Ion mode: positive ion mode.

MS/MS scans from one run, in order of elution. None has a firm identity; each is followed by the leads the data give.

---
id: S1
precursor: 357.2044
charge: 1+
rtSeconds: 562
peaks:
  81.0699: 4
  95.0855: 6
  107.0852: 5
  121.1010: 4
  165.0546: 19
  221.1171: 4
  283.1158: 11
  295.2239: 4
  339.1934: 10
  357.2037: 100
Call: Ion C20H30NaO4+, likely [M+Na]+ of C20H30O4; structure open. A better scan would help confirm this. (p = 0.71).
Annotated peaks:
  81.0699 C6H9+
  95.0855 C7H11+
  107.0852 C8H11+
  165.0546 C9H9O3+ (C11H21NaO lost)
  221.1171 C13H17O3+ (C7H13NaO lost)
  339.1934 C20H28NaO3+ (H2O lost)
  357.2037 C20H30NaO4+ (precursor)

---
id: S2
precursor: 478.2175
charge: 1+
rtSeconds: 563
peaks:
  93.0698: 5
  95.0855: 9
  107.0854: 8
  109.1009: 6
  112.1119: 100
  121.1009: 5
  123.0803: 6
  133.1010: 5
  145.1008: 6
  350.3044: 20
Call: Fragments with one fitting formula: 123.0803 C8H11O+, 112.1119 C7H14N+, 109.1009 C8H13+, 107.0854 C8H11+, 95.0855 C7H11+, 93.0698 C7H9+. Candidate ion formulas, none certain: C23H32N3O8+, score 0.30. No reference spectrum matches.

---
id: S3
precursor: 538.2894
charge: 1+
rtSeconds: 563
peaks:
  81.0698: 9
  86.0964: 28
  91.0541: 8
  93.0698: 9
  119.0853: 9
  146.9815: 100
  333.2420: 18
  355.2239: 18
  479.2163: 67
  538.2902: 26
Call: Ion C26H46NNaO7P+, likely [M+Na]+ of C26H46NO7P; structure open. Class: Glycerophospholipids. (p = 0.96).
Annotated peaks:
  81.0698 C6H9+
  86.0964 C5H12N+
  91.0541 C7H7+
  93.0698 C7H9+
  119.0853 C9H11+
  146.9815 C2H5NaO4P+
  333.2420 C21H33O3+
  479.2163 C23H37NaO7P+ (C3H9N lost)
  538.2902 C26H46NNaO7P+ (precursor)

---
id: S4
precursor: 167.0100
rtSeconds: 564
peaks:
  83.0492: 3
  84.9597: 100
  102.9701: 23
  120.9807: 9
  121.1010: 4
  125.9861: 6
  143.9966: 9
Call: Likely calcium adduct ion: CaC3H8N2O2Na+. (p = 0.86)

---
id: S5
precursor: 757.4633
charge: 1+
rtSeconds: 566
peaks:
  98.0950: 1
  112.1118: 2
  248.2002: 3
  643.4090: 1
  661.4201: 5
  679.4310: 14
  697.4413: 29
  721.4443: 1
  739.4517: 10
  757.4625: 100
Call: Ion C42H65N2O10+, likely [M+H]+ of C42H64N2O10; structure open. (p = 0.74).
Ranked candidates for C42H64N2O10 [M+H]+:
  CNCCNCC1(O)C2OC(=O)C=C2C2C(CC3(O)C2(C)CCC2C3(O)CC3CC(C(C)C4CCCC4)CCC4C(O)CCC2(C=O)C34OC(C)=O)C1O (in silico), p=0.05
  CNCCNCC1(O)C2OC(=O)C=C2C2C(CC3(OC(C)=O)C2(C)CCC2C3(O)CC3CC(C(C)C4CCCC4)CCC4C(O)CCC2(C=O)C34O)C1O (in silico), p=0.03
  CNCCNCC1(O)C2OC(=O)C=C2C2C(CC3(O)C2(C)CCC2C3(O)CC3CC(C(C)C4CCCC4)CCC4C(OC(C)=O)CCC2(C=O)C34O)C1O (in silico), p=0.03
  other, p=0.89
Annotated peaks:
  112.1118 C7H14N+
  248.2002 C16H26NO+
  643.4090 C40H55N2O5+ (C2H10O5 lost)
  661.4201 C40H57N2O6+ (C2H8O4 lost)
  679.4310 C40H59N2O7+ (C2H6O3 lost)
  697.4413 C40H61N2O8+ (C2H4O2 lost)
  739.4517 C42H63N2O9+ (H2O lost)
  757.4625 C42H65N2O10+ (precursor)

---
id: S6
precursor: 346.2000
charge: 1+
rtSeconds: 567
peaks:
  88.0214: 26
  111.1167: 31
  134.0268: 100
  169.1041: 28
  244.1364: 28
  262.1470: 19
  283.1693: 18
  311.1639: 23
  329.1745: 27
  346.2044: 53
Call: Losses from the precursor: NH3 to 329.1745, H2O + NH3 to 311.1639. Fragments with one fitting formula: 111.1167 C8H15+. No formula scored well. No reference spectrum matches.

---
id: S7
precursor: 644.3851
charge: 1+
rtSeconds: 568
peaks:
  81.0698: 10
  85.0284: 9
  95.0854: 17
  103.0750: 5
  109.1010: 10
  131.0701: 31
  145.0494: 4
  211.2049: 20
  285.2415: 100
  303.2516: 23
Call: Ion formula probably C29H58NO14+.
Annotated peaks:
  81.0698 C6H9+
  85.0284 C4H5O2+
  95.0854 C7H11+
  103.0750 C5H11O2+
  109.1010 C8H13+
  131.0701 C6H11O3+
  145.0494 C6H9O4+
  211.2049 C14H27O+
  285.2415 C17H33O3+
  303.2516 C17H35O4+

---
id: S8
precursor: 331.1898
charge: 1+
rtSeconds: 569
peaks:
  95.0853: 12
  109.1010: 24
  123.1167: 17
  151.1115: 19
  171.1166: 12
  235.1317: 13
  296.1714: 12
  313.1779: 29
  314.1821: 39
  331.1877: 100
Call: Losses from the precursor: H2O to 313.1779. Fragments with one fitting formula: 171.1166 C13H15+, 151.1115 C10H15O+, 123.1167 C9H15+, 109.1010 C8H13+, 95.0853 C7H11+. No formula scored well. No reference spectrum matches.

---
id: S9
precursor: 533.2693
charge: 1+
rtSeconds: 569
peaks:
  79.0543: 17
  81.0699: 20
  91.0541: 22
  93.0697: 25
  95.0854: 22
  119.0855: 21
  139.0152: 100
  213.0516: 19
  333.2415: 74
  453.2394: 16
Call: Fragments with one fitting formula: 119.0855 C9H11+, 95.0854 C7H11+, 93.0697 C7H9+, 91.0541 C7H7+, 81.0699 C6H9+, 79.0543 C6H7+. Commonly read as 91.0541 (benzyl or tropylium), though other structures fit. Candidate ion formulas, none certain: C26H46O7PS+, score 0.10. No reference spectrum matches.

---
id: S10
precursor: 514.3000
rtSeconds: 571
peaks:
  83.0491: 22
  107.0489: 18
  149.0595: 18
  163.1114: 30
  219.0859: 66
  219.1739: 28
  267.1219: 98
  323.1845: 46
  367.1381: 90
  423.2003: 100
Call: Ion C26H44NO9+, likely [M+NH4]+ of C26H40O9; structure open. Class: Benzene and substituted derivatives. (p = 0.97).
Ranked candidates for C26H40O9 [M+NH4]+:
  CC(C)(C)c1cc(CCC(=O)OCC(CO)(CO)COC(=O)CCC(=O)O)cc(C(C)(C)C)c1O (in silico), p=0.17
  other, p=0.83
Annotated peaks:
  83.0491 C5H7O+
  107.0489 C7H7O+
  149.0595 C9H9O2+
  163.1114 C11H15O+
  219.0859 C9H15O6+
  219.1739 C15H23O+
  267.1219 C14H19O5+
  323.1845 C18H27O5+ (C8H17NO4 lost)

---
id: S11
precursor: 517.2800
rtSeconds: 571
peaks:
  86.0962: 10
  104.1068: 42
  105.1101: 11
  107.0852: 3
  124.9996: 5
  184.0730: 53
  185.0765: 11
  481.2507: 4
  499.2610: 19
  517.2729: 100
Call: Fragments with one fitting formula: 107.0852 C8H11+, 104.1068 C5H14NO+, 86.0962 C5H12N+. Commonly read as 104.1068 (choline), though other structures fit. No formula scored well. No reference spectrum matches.

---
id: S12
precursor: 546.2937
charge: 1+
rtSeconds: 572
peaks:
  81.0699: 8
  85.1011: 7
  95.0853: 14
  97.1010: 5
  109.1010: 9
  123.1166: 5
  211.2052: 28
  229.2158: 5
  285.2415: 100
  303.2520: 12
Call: Tentatively the lipid SQMG 14:0 (C23H44O11S, [M+NH4]+). (p = 0.67).
Annotated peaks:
  81.0699 C6H9+
  85.1011 C6H13+
  95.0853 C7H11+
  97.1010 C7H13+
  109.1010 C8H13+
  123.1166 C9H15+
  211.2052 C14H27O+
  229.2158 C14H29O2+
  285.2415 C17H33O3+
  303.2520 C17H35O4+

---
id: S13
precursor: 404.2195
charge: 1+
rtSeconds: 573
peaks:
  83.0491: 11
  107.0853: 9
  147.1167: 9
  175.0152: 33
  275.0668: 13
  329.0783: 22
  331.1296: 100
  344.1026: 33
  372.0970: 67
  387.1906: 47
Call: Ion formula probably C21H35KNO4+. This ion alone may not settle the call. (p = 0.77).
Annotated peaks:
  83.0491 C5H7O+
  107.0853 C8H11+
  147.1167 C11H15+
  175.0152 C8H8KO2+
  275.0668 C13H16KO4+ (C8H19N lost)
  331.1296 C17H24KO4+ (C4H11N lost)
  387.1906 C21H32KO4+ (NH3 lost)

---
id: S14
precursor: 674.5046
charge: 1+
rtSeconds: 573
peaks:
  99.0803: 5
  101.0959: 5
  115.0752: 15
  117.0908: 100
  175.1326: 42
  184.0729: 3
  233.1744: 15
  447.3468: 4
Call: Likely PPG (11), CC(O)COC(C)COC(C)COC(C)COC(C)COC(C)COC(C)COC(C)COC(C)COC(C)COC(C)CO (C33H68O12, [M+NH4]+). Class: Organooxygen compounds. (p = 0.71).
Ranked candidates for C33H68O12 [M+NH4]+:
  PPG (11), CC(O)COC(C)COC(C)COC(C)COC(C)COC(C)COC(C)COC(C)COC(C)COC(C)COC(C)CO, p=0.71
  other, p=0.29
Annotated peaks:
  99.0803 C6H11O+
  101.0959 C6H13O+
  115.0752 C6H11O2+
  117.0908 C6H13O2+
  175.1326 C9H19O3+
  233.1744 C12H25O4+

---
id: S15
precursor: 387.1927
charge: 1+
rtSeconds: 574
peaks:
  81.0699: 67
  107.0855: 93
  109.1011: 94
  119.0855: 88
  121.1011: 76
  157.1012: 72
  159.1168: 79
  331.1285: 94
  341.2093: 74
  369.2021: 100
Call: Ion C21H32KO4+, likely [M+K]+ of C21H32O4; structure open. (p = 0.86).
Annotated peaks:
  81.0699 C6H9+
  107.0855 C8H11+
  109.1011 C8H13+
  119.0855 C9H11+
  157.1012 C12H13+
  159.1168 C12H15+
  331.1285 C17H24KO4+ (C4H8 lost)

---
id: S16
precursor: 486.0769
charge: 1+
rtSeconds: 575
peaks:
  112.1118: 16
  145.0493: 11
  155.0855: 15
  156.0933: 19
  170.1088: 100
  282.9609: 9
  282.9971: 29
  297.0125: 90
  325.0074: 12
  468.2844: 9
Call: Losses from the precursor: C8H13NO5 to 282.9971. Fragments with one fitting formula: 155.0855 C12H11+, 112.1118 C7H14N+. No formula scored well. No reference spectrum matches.

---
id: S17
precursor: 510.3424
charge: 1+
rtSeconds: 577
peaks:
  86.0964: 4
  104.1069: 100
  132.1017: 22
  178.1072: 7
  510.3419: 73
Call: [M+H]+ of C28H47NO7; probably LDGCC 18:4, CCC=CCC=CCC=CCC=CCCCCC(=O)OCC(O)COC(OCC[N+](C)(C)C)C(=O)[O-] or a near isomer. Class: Fatty Acyls. (p = 0.78).
Ranked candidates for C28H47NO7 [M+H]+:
  LDGCC 18:4, CCC=CCC=CCC=CCC=CCCCCC(=O)OCC(O)COC(OCC[N+](C)(C)C)C(=O)[O-], p=0.78
  other, p=0.22
Annotated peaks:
  86.0964 C5H12N+
  104.1069 C5H14NO+
  132.1017 C6H14NO2+
  178.1072 C7H16NO4+
  510.3419 C28H48NO7+ (precursor)

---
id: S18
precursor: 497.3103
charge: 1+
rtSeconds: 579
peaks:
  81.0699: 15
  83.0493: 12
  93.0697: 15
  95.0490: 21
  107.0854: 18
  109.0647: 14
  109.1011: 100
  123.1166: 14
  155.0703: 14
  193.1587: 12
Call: Ion C27H45O8+, likely [M+H]+ of C27H44O8; structure open. (p = 0.85).
Annotated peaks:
  81.0699 C6H9+
  83.0493 C5H7O+
  93.0697 C7H9+
  95.0490 C6H7O+
  107.0854 C8H11+
  109.0647 C7H9O+
  109.1011 C8H13+
  123.1166 C9H15+
  155.0703 C8H11O3+
  193.1587 C13H21O+

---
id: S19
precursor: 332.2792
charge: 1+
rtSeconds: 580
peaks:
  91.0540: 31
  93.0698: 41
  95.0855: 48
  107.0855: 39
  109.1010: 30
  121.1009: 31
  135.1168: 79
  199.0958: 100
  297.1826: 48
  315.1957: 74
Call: Ion C18H38NO4+, likely [M+NH4]+ of C18H34O4; structure open. (p = 0.84).
Annotated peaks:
  91.0540 C7H7+
  93.0698 C7H9+
  95.0855 C7H11+
  107.0855 C8H11+
  109.1010 C8H13+
  135.1168 C10H15+ (C8H23NO4 lost)

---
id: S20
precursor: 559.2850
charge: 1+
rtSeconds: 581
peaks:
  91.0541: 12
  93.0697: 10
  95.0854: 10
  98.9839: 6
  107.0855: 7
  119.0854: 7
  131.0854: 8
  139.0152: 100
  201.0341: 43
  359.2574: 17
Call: Ion formula probably C28H48O7PS+. (p = 0.85).
Annotated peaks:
  91.0541 C7H7+
  93.0697 C7H9+
  95.0854 C7H11+
  98.9839 H4O4P+
  107.0855 C8H11+
  119.0854 C9H11+
  131.0854 C10H11+
  139.0152 C3H8O4P+
  359.2574 C23H35O3+

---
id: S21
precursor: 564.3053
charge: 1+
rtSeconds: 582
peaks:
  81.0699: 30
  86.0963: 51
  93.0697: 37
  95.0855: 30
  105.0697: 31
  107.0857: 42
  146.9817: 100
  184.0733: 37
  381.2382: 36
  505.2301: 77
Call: Ion formula probably C28H48NNaO7P+. (p = 0.51).
Annotated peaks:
  81.0699 C6H9+
  86.0963 C5H12N+
  93.0697 C7H9+
  95.0855 C7H11+
  105.0697 C8H9+
  107.0857 C8H11+
  146.9817 C2H5NaO4P+
  505.2301 C25H39NaO7P+ (C3H9N lost)

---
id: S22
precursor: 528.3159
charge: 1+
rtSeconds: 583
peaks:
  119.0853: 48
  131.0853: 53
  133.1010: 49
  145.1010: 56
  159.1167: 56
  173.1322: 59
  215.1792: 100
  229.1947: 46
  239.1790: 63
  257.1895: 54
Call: Ion formula probably C27H46NO9+. (p = 0.60).
Annotated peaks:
  119.0853 C9H11+
  131.0853 C10H11+
  159.1167 C12H15+
  173.1322 C13H17+
  215.1792 C16H23+
  229.1947 C17H25+
  239.1790 C18H23+
  257.1895 C18H25O+

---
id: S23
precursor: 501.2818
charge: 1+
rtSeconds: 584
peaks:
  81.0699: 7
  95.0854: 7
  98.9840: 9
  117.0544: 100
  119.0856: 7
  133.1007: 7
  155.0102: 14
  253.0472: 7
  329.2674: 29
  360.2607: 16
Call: Tentatively the lipid LPG 16:0;O (C22H45O10P, [M+H]+). (p = 0.70).
Annotated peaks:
  81.0699 C6H9+
  95.0854 C7H11+
  98.9840 H4O4P+
  117.0544 C5H9O3+
  119.0856 C9H11+
  155.0102 C3H8O5P+
  253.0472 C8H14O7P+
  329.2674 C19H37O4+ (C3H9O6P lost)

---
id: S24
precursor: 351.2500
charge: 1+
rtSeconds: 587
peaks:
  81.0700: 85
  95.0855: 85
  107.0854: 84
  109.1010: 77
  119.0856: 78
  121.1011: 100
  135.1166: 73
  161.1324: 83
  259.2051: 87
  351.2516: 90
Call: Ion formula probably C21H35O4+. (p = 0.72).
Annotated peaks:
  81.0700 C6H9+
  95.0855 C7H11+
  107.0854 C8H11+
  109.1010 C8H13+
  119.0856 C9H11+
  135.1166 C10H15+
  161.1324 C12H17+ (C9H18O4 lost)
  259.2051 C18H27O+ (C3H8O3 lost)
  351.2516 C21H35O4+ (precursor)

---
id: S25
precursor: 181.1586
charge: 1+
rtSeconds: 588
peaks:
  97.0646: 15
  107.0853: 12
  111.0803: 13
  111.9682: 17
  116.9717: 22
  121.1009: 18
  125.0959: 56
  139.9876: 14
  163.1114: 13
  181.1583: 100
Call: Ion C12H21O+, likely [M+H]+ of C12H20O; structure open. (p = 0.85).
Annotated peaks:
  97.0646 C6H9O+ (C6H12 lost)
  107.0853 C8H11+ (C4H10O lost)
  111.0803 C7H11O+ (C5H10 lost)
  125.0959 C8H13O+ (C4H8 lost)
  181.1583 C12H21O+ (precursor)

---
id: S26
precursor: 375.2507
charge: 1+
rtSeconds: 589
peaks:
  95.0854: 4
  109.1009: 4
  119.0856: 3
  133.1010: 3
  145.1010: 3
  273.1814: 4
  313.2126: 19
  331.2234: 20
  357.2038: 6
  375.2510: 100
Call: Ion C21H36NaO4+, likely [M+Na]+ of C21H36O4; structure open. This ion alone may not settle the call. (p = 0.81).
Annotated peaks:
  95.0854 C7H11+
  109.1009 C8H13+
  119.0856 C9H11+
  273.1814 C16H26NaO2+ (C5H10O2 lost)
  313.2126 C19H30NaO2+ (C2H6O2 lost)
  331.2234 C19H32NaO3+ (C2H4O lost)
  375.2510 C21H36NaO4+ (precursor)

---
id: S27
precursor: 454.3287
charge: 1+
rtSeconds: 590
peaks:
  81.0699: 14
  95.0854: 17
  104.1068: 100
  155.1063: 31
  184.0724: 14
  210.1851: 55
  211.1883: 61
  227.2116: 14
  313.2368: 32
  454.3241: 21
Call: Likely the lipid LPC O-14:0 (C22H48NO6P, [M+H]+). (p = 0.77).
Annotated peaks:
  81.0699 C6H9+
  95.0854 C7H11+
  104.1068 C5H14NO+
  155.1063 C9H15O2+
  184.0724 C5H15NO4P+
  210.1851 C13H24NO+
  454.3241 C22H49NO6P+ (precursor)

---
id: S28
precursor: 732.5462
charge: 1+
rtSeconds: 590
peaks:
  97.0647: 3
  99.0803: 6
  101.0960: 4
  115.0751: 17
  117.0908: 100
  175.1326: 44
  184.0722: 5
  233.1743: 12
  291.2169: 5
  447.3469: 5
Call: Likely PPG (12), CC(O)COC(C)COC(C)COC(C)COC(C)COC(C)COC(C)COC(C)COC(C)COC(C)COC(C)COC(C)CO (C36H74O13, [M+NH4]+). Class: Organooxygen compounds. (p = 0.89).
Ranked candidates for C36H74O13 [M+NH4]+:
  PPG (12), CC(O)COC(C)COC(C)COC(C)COC(C)COC(C)COC(C)COC(C)COC(C)COC(C)COC(C)COC(C)CO, p=0.89
  other, p=0.11
Annotated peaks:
  99.0803 C6H11O+
  115.0751 C6H11O2+
  117.0908 C6H13O2+
  175.1326 C9H19O3+
  233.1743 C12H25O4+
  291.2169 C15H31O5+

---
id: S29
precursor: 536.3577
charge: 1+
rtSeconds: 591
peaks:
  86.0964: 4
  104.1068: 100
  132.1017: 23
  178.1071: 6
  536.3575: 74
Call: Composition C30H50NO7+; not identified further. A better scan would help confirm this. (p = 0.97).
Annotated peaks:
  86.0964 C5H12N+
  104.1068 C5H14NO+
  132.1017 C6H14NO2+
  178.1071 C7H16NO4+
  536.3575 C30H50NO7+ (precursor)

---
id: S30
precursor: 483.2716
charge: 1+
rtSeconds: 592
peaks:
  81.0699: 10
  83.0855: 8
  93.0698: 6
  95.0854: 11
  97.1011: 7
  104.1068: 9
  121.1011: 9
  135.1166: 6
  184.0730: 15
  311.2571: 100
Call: Ion C22H44O9P+, likely [M+H]+ of C22H43O9P; structure open. Class: Glycerophospholipids. (p = 0.96).
Annotated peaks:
  81.0699 C6H9+
  83.0855 C6H11+
  93.0698 C7H9+
  95.0854 C7H11+
  97.1011 C7H13+
  135.1166 C10H15+
  184.0730 C9H12O4+•
  311.2571 C19H35O3+ (C3H9O6P lost)

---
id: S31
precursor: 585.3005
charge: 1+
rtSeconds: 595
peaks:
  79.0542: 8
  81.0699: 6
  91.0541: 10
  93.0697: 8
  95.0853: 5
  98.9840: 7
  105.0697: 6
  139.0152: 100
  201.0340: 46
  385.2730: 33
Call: Fragments with one fitting formula: 105.0697 C8H9+, 95.0853 C7H11+, 93.0697 C7H9+, 91.0541 C7H7+, 81.0699 C6H9+, 79.0542 C6H7+. Candidate ion formulas, none certain: C26H50O12P+, score 0.25; C31H46NaO9+, score 0.10. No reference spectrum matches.

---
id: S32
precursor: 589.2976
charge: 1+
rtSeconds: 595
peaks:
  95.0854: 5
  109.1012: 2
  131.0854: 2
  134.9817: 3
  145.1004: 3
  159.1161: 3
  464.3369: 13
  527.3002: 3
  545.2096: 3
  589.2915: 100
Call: Fragments with one fitting formula: 159.1161 C12H15+, 131.0854 C10H11+, 109.1012 C8H13+, 95.0854 C7H11+. No formula scored well. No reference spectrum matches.

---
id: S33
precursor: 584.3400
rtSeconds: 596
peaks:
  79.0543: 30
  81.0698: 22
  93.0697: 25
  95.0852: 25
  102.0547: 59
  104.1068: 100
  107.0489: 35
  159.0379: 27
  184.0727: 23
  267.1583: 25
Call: Ion formula probably C30H50NO10+. A better scan would help confirm this. (p = 0.88).
Annotated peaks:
  79.0543 C6H7+
  81.0698 C6H9+
  93.0697 C7H9+
  95.0852 C7H11+
  107.0489 C7H7O+
  184.0727 C9H12O4+•
  267.1583 C15H23O4+

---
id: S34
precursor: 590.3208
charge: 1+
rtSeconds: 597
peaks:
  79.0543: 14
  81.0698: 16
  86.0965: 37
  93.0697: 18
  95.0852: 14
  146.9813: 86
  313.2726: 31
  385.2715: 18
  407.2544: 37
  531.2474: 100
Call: Tentatively the lipid LPC 22:6 (C30H50NO7P, [M+Na]+). (p = 0.57).
Annotated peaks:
  79.0543 C6H7+
  81.0698 C6H9+
  86.0965 C5H12N+
  93.0697 C7H9+
  95.0852 C7H11+
  146.9813 C2H5NaO4P+
  313.2726 C19H37O3+
  531.2474 C27H41NaO7P+ (C3H9N lost)
